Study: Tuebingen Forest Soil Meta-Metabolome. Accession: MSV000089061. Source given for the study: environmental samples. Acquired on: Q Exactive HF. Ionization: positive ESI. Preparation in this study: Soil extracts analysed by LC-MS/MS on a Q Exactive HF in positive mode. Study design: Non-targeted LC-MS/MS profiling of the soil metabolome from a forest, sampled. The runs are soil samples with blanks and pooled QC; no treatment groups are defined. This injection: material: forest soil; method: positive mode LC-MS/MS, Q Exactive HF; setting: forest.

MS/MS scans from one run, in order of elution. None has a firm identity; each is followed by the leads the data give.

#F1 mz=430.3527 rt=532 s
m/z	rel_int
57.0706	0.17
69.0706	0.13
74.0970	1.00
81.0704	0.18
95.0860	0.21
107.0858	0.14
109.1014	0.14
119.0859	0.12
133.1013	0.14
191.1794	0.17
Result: C24H48NO5+; most likely C24H47NO5 as [M+H]+. No structure assigned. A better scan would help confirm this. Confidence 0.84.
Peak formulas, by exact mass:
  57.0706 = C4H9+
  69.0706 = C5H9+
  74.0970 = C4H12N+
  81.0704 = C6H9+
  95.0860 = C7H11+
  107.0858 = C8H11+
  109.1014 = C8H13+
  119.0859 = C9H11+
  191.1794 = C14H23+

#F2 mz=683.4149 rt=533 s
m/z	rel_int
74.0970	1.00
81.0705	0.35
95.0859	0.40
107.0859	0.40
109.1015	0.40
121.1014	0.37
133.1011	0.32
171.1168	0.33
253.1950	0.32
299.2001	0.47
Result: Small ions: 109.1015 C8H13+, 107.0859 C8H11+, 95.0859 C7H11+. No confident formula. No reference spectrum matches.

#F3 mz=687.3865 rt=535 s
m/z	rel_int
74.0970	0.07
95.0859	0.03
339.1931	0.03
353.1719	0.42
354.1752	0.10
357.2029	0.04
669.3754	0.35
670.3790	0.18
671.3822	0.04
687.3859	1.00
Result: Small ions: 95.0859 C7H11+, 74.0970 C4H12N+. No confident formula. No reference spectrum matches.

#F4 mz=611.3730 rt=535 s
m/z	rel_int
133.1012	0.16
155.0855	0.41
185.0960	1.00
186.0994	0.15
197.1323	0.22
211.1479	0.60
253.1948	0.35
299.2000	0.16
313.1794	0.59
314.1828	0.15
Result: Best ion formula, uncertain: C40H51O5+. This ion alone may not settle the call. Confidence 0.50.
Peak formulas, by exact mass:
  155.0855 = C12H11+
  185.0960 = C13H13O+
  197.1323 = C15H17+
  211.1479 = C16H19+
  253.1948 = C19H25+
  299.2000 = C20H27O2+
  313.1794 = C20H25O3+

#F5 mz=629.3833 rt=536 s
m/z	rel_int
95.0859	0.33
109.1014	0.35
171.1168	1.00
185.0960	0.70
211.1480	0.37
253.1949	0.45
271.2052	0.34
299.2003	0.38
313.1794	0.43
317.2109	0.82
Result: Best ion formula, uncertain: C40H53O6+. This ion alone may not settle the call. Confidence 0.89.
Peak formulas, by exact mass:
  95.0859 = C7H11+
  109.1014 = C8H13+
  185.0960 = C13H13O+
  211.1480 = C16H19+
  253.1949 = C19H25+
  271.2052 = C19H27O+
  299.2003 = C20H27O2+
  313.1794 = C20H25O3+
  317.2109 = C20H29O3+

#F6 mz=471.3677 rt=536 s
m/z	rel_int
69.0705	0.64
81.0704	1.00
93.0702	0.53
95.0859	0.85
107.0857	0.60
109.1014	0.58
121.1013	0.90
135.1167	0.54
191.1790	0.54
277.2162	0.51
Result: C27H51O6+; most likely C27H50O6 as [M+H]+. No structure assigned. Confidence 0.73.
Peak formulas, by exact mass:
  69.0705 = C5H9+
  81.0704 = C6H9+
  93.0702 = C7H9+
  95.0859 = C7H11+
  107.0857 = C8H11+
  109.1014 = C8H13+
  191.1790 = C14H23+

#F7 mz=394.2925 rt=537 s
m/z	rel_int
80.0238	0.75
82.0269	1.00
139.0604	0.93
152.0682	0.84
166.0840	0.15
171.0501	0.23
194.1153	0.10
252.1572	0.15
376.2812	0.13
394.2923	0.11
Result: Best ion formula, uncertain: C21H41NNaO4+. This ion alone may not settle the call. Confidence 0.81.
Peak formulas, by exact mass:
  82.0269 = C2H5NNaO+
  152.0682 = C6H11NNaO2+
  166.0840 = C7H13NNaO2+
  194.1153 = C9H17NNaO2+
  252.1572 = C12H23NNaO3+
  394.2923 = C21H41NNaO4+ precursor

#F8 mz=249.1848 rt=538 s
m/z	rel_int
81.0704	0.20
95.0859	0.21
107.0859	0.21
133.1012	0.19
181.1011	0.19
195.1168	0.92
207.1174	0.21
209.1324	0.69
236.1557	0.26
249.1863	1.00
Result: Ion formula C16H25O2+; adduct and structure open. A better scan would help confirm this.

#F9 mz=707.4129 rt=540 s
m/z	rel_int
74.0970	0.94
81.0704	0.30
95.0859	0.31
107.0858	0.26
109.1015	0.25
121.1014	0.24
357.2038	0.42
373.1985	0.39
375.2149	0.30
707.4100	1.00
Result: C40H60NaO9+; most likely C40H60O9 as [M+Na]+. No structure assigned. Confidence 0.75.
Peak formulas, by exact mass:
  81.0704 = C6H9+
  95.0859 = C7H11+
  107.0858 = C8H11+
  109.1015 = C8H13+
  357.2038 = C20H30NaO4+
  373.1985 = C20H30NaO5+
  375.2149 = C20H32NaO5+
  707.4100 = C40H60NaO9+ precursor

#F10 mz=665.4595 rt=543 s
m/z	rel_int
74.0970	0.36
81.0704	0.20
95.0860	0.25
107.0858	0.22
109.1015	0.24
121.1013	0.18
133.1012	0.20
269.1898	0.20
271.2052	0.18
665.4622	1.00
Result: Small ions: 109.1015 C8H13+, 107.0858 C8H11+, 95.0860 C7H11+, 81.0704 C6H9+. No confident formula. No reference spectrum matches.

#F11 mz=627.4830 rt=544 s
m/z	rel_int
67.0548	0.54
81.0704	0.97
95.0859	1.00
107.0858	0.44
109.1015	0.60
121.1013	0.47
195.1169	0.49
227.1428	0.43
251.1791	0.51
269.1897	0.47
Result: Ion formula C36H67O8+; adduct and structure open. Likely class: Fatty Acyls. A better scan would help confirm this. Confidence 0.90.
Peak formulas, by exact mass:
  67.0548 = C5H7+
  81.0704 = C6H9+
  95.0859 = C7H11+
  107.0858 = C8H11+
  109.1015 = C8H13+
  195.1169 = C15H15+
  227.1428 = C16H19O+
  251.1791 = C19H23+
  269.1897 = C19H25O+

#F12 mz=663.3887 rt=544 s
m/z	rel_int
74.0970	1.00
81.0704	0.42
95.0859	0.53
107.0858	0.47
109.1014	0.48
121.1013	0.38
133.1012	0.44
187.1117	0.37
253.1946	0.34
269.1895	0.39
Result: Small ions: 109.1014 C8H13+, 107.0858 C8H11+, 95.0859 C7H11+, 81.0704 C6H9+. No confident formula. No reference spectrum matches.

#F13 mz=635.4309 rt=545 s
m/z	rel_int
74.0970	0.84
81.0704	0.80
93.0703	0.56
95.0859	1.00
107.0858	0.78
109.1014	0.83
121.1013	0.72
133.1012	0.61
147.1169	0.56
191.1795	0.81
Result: Small ions: 109.1014 C8H13+, 107.0858 C8H11+, 95.0859 C7H11+, 93.0703 C7H9+, 81.0704 C6H9+. No confident formula. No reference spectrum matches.

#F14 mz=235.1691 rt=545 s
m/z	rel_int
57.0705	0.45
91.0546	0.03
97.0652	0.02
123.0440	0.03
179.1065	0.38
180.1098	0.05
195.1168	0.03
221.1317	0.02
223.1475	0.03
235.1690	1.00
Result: Likely 3,5-Ditert-butyl-4-hydroxybenzaldehyde, CC(C)(C)c1cc(C=O)cc(C(C)(C)C)c1O (C15H22O2, [M+H]+). Confidence 0.84.
Possible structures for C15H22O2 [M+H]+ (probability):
  3,5-Ditert-butyl-4-hydroxybenzaldehyde, CC(C)(C)c1cc(C=O)cc(C(C)(C)C)c1O: 0.84
  3,5-Di-tert-butylsalicylaldehyde, CC(C)(C)c1cc(C=O)c(O)c(C(C)(C)C)c1: 0.06
  not listed: 0.10
Peak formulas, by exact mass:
  57.0705 = C4H9+ (piece *C(C)(C)C)
  91.0546 = C7H7+ benzyl/tropylium
  97.0652 = C6H9O+
  123.0440 = C7H7O2+
  179.1065 = C11H15O2+ (piece *c1cc(C=O)cc(C(C)(C)C)c1O)
  235.1690 = C15H23O2+ precursor

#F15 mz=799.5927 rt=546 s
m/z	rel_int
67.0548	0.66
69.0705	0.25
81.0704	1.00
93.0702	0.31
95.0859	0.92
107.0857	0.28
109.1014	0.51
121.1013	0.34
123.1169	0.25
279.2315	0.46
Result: Small ions: 109.1014 C8H13+, 107.0857 C8H11+, 95.0859 C7H11+, 93.0702 C7H9+, 81.0704 C6H9+. No confident formula. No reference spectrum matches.

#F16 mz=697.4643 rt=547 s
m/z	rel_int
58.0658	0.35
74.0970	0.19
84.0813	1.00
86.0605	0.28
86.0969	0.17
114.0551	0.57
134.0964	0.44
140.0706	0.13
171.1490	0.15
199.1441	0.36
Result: Small ions: 171.1490 C9H19N2O+, 140.0706 C7H10NO2+, 134.0964 C9H12N+, 114.0551 C5H8NO2+, 86.0969 C5H12N+, 86.0605 C4H8NO+, 84.0813 C5H10N+. No confident formula. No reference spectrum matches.

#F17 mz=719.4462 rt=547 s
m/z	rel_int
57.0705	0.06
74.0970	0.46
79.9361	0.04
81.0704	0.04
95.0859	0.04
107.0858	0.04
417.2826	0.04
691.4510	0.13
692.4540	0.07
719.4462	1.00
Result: Small ions: 107.0858 C8H11+, 95.0859 C7H11+, 81.0704 C6H9+, 74.0970 C4H12N+. No confident formula. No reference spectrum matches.

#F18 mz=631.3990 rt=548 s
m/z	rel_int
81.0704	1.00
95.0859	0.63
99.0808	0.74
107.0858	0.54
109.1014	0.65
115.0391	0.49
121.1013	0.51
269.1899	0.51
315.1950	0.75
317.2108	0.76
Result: Small ions: 115.0391 C5H7O3+, 109.1014 C8H13+, 107.0858 C8H11+, 99.0808 C6H11O+, 95.0859 C7H11+, 81.0704 C6H9+. No confident formula. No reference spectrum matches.

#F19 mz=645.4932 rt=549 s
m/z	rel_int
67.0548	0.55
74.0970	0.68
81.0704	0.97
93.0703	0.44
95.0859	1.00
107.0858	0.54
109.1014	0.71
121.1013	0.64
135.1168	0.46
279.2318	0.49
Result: Best ion formula, uncertain: C36H69O9+. This ion alone may not settle the call. Confidence 0.84.
Peak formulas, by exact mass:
  67.0548 = C5H7+
  81.0704 = C6H9+
  93.0703 = C7H9+
  95.0859 = C7H11+
  107.0858 = C8H11+
  109.1014 = C8H13+
  279.2318 = C18H31O2+

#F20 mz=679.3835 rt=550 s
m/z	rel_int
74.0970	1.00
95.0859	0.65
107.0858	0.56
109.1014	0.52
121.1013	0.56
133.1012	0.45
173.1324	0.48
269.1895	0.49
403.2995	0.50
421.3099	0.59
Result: Small ions: 109.1014 C8H13+, 107.0858 C8H11+, 95.0859 C7H11+. No confident formula. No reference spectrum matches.

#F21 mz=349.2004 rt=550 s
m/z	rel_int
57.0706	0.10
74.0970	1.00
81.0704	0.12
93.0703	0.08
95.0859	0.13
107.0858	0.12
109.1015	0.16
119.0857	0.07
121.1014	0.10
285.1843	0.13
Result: C20H29O5+; most likely C20H28O5 as [M+H]+. No structure assigned. Much of the strong signal is not assigned to this ion.

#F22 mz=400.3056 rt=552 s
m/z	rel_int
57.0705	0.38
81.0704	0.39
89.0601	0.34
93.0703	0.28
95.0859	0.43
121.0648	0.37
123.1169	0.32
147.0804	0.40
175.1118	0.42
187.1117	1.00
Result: Best ion formula, uncertain: C22H42NO5+. Confidence 0.86.
Peak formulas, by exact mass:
  57.0705 = C4H9+
  81.0704 = C6H9+
  93.0703 = C7H9+
  95.0859 = C7H11+
  121.0648 = C8H9O+
  147.0804 = C10H11O+
  175.1118 = C12H15O+
  187.1117 = C13H15O+

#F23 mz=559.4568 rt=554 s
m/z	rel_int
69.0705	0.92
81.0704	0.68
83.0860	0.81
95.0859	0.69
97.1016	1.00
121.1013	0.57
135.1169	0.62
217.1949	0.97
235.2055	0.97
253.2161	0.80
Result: Best ion formula, uncertain: C32H63O7+. Confidence 0.53.
Possible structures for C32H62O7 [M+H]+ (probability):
  O=C(O)CCCCCCCCC(O)CCCCCCOC(=O)CCCCCCCCC(O)CCCCCCO: 0.07
  O=C(O)CCCCCCCCC(CCCCCCO)OC(=O)CCCCCCCCC(O)CCCCCCO: 0.06
  not listed: 0.87
Peak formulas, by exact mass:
  69.0705 = C5H9+
  81.0704 = C6H9+
  83.0860 = C6H11+
  95.0859 = C7H11+
  97.1016 = C7H13+
  217.1949 = C16H25+
  235.2055 = C16H27O+
  253.2161 = C16H29O2+

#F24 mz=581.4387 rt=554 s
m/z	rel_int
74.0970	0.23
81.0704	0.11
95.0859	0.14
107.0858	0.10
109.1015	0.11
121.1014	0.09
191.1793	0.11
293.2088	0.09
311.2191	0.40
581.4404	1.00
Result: Small ions: 109.1015 C8H13+, 107.0858 C8H11+, 95.0859 C7H11+, 81.0704 C6H9+, 74.0970 C4H12N+. No confident formula. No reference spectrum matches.

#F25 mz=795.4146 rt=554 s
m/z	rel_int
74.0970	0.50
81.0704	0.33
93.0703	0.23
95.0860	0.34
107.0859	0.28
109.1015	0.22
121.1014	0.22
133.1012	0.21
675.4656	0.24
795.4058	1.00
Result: Small ions: 109.1015 C8H13+, 107.0859 C8H11+, 95.0860 C7H11+, 93.0703 C7H9+, 81.0704 C6H9+. No confident formula. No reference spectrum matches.

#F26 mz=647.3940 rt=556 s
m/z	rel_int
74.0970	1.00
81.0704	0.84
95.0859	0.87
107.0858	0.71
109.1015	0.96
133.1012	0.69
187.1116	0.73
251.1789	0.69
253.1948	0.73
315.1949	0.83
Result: Best ion formula, uncertain: C40H55O7+. This ion alone may not settle the call. Confidence 0.79.
Peak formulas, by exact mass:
  81.0704 = C6H9+
  95.0859 = C7H11+
  107.0858 = C8H11+
  109.1015 = C8H13+
  187.1116 = C13H15O+
  251.1789 = C19H23+
  253.1948 = C19H25+
  315.1949 = C20H27O3+

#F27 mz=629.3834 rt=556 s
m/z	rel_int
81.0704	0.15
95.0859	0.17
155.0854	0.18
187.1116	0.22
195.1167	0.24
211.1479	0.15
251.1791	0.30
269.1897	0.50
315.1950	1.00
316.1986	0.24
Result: Best ion formula, uncertain: C40H53O6+. Confidence 0.81.
Peak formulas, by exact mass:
  81.0704 = C6H9+
  95.0859 = C7H11+
  155.0854 = C12H11+
  187.1116 = C13H15O+
  195.1167 = C15H15+
  211.1479 = C16H19+
  251.1791 = C19H23+
  269.1897 = C19H25O+
  315.1950 = C20H27O3+

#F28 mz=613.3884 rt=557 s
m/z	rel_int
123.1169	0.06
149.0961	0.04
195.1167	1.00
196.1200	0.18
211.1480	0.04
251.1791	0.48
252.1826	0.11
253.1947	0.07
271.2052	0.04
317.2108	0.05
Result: Formula candidates: C40H53O5+ (score 0.67, explains 86%). Top candidate: [M+H]+ of C40H52O5. If C40H53O5+: assigned ions: 317.2108 C20H29O3+, 253.1947 C19H25+, 251.1791 C19H23+, 211.1480 C16H19+, 195.1167 C15H15+. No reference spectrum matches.

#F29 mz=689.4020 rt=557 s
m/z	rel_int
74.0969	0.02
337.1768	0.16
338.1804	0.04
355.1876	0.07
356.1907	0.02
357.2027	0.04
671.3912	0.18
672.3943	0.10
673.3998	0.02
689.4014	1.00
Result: C40H58NaO8+; most likely C40H58O8 as [M+Na]+. No structure assigned.

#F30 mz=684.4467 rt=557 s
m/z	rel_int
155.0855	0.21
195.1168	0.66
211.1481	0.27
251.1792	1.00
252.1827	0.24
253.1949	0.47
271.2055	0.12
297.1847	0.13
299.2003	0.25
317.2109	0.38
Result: Best ion formula, uncertain: C40H62NO8+. Confidence 0.63.
Peak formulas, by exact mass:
  155.0855 = C12H11+
  195.1168 = C15H15+
  211.1481 = C16H19+
  251.1792 = C19H23+
  253.1949 = C19H25+
  271.2055 = C19H27O+
  297.1847 = C20H25O2+
  299.2003 = C20H27O2+
  317.2109 = C20H29O3+
